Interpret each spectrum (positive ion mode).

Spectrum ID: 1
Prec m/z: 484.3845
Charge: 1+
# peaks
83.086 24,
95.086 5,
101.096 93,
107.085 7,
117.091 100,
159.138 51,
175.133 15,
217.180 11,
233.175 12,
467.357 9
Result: Ion C24H54NO8+, likely [M+NH4]+ of C24H50O8; structure open. Class: Organooxygen compounds. This scan alone may not settle the call. tR 9.8 min.
Candidates for C24H50O8 [M+NH4]+, with the chance of each: CCCOC(C)COC(C)COC(C)COC(C)COC(C)COC(C)COC(C)CO 18% | CC(O)COC(C)COC(C)COC(C)COC(C)COC(C)COC(C)COC(C)C (in silico) 13% | not listed 69%
Peaks: 83.086 C6H11+ | 95.086 C7H11+ | 101.096 C6H13O+ | 107.085 C8H11+ | 117.091 C6H13O2+ | 159.138 C9H19O2+ | 175.133 C9H19O3+ | 217.180 C12H25O3+ | 233.175 C12H25O4+ | 467.357 C24H51O8+ (loss of NH3)

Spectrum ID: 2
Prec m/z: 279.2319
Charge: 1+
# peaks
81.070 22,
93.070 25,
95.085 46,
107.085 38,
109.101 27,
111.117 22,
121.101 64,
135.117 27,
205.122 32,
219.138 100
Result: Composition C18H31O2+; not identified further. tR 9.4 min.
Peaks: 81.070 C6H9+ | 93.070 C7H9+ | 95.085 C7H11+ | 107.085 C8H11+ | 109.101 C8H13+ | 111.117 C8H15+ | 135.117 C10H15+

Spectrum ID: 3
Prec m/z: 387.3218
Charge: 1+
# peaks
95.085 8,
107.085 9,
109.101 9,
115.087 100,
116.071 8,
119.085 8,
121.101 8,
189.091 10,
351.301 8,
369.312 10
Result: Tentatively 3-hydroxyhexadecanoyl ornithine, CCCCCCCCCCCCCC(O)CC(=O)NC(CCCN)C(=O)O or a related isomer (C21H42N2O4, [M+H]+). Class: Carboxylic acids and derivatives. This scan alone may not settle the call. tR 9.5 min.
Peaks: 95.085 C7H11+ | 107.085 C8H11+ | 109.101 C8H13+ | 115.087 C5H11N2O+ | 116.071 C5H10NO2+ | 119.085 C9H11+ | 189.091 C12H13O2+ | 351.301 C21H39N2O2+ (loss of 2 H2O) | 369.312 C21H41N2O3+ (loss of H2O)

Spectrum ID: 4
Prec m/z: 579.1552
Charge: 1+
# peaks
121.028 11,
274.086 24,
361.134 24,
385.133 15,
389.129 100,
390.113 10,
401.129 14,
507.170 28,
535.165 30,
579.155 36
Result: Best ion formula, uncertain: C36H23N2O6+. tR 9.7 min.
Peaks: 121.028 C7H5O2+ | 274.086 C18H12NO2+ | 361.134 C25H17N2O+ | 385.133 C27H17N2O+ | 389.129 C26H17N2O2+ | 390.113 C26H16NO3+ | 401.129 C27H17N2O2+ | 507.170 C34H23N2O3+ (loss of C2O3) | 535.165 C35H23N2O4+ (loss of CO2) | 579.155 precursor

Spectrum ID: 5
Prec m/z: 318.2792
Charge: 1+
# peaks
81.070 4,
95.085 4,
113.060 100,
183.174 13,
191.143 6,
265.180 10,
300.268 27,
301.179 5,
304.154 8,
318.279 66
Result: Composition C21H36NO+; not identified further. tR 9.4 min.

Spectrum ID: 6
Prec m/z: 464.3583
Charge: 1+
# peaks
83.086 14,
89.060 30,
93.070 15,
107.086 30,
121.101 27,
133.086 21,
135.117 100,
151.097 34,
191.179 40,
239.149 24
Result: Ion C24H50NO7+, likely [M+NH4]+ of C24H46O7; structure open. tR 9.7 min.
Peaks: 83.086 C6H11+ | 93.070 C7H9+ | 107.086 C8H11+ | 135.117 C10H15+ | 151.097 C6H15O4+ | 191.179 C14H23+ | 239.149 C10H23O6+

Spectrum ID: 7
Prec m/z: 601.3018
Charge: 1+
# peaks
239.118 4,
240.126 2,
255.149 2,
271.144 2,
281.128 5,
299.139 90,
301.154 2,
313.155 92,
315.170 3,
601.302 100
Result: Tentatively CC=C1C(=Cc2[nH]c(C=c3[nH]c(=CC4=NC(=O)C(CC)=C4C)c(C)c3CCC(=O)O)c(CCC(=O)OC)c2C)NC(=O)C1C or a related isomer (C34H40N4O6, [M+H]+). Class: Tetrapyrroles and derivatives. tR 9.4 min.
Candidates for C34H40N4O6 [M+H]+, with the chance of each: C=CC1=C(C)C(Cc2[nH]c(C=c3[nH]c(=CC4=NC(=O)C(C)C4=CC)c(C)c3CCC(=O)O)c(CCC(=O)OC)c2C)NC1=O 17% | CC=C1C(=Cc2[nH]c(C=c3[nH]c(=CC4=NC(=O)C(CC)=C4C)c(C)c3CCC(=O)O)c(CCC(=O)OC)c2C)NC(=O)C1C 13% | not listed 70%
Peaks: 239.118 C15H15N2O+ | 281.128 C17H17N2O2+ | 299.139 C17H19N2O3+ | 313.155 C18H21N2O3+ | 601.302 precursor

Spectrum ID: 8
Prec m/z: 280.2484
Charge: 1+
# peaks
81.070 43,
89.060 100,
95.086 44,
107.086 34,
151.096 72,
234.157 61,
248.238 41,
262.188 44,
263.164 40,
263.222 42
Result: Best ion formula, uncertain: C14H34NO4+. This ion alone may not settle the call. tR 9.6 min.
Peaks: 81.070 C6H9+ | 95.086 C7H11+ | 107.086 C8H11+ | 151.096 C6H15O4+ | 263.222 C14H31O4+ (loss of NH3)

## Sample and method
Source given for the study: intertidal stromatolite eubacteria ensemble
Mass spectrometer: Q Exactive
Method: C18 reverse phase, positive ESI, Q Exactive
Material: pool water (dissolved organic matter)
Setting: stromatolite barrage pool
Site: S10
Project: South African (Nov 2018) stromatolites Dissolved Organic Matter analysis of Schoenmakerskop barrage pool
